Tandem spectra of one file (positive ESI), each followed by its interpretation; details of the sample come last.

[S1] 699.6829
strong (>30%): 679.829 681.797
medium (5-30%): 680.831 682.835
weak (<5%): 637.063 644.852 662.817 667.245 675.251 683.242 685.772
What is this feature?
Reads as inorganic or metal-containing ion. Retention 296 s.

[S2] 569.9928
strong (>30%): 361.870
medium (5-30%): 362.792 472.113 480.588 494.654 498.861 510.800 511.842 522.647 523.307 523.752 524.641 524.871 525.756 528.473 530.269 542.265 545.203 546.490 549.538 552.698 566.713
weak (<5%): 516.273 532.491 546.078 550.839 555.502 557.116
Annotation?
Reads as inorganic or metal-containing ion. Retention 1134 s.

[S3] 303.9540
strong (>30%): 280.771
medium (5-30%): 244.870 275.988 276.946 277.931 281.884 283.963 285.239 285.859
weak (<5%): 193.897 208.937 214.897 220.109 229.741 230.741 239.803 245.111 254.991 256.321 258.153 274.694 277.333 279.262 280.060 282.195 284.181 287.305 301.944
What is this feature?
Reads as inorganic or metal-containing ion. Retention 1118 s.

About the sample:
Species: Fungi
Instrument: amaZon X
Preparation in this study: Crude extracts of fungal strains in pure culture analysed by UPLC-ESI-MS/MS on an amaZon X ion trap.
Sample metadata: material: crude extract of pure fungal culture; setting: root endosphere isolate; method: UPLC-ESI-MS/MS, amaZon X
Dataset: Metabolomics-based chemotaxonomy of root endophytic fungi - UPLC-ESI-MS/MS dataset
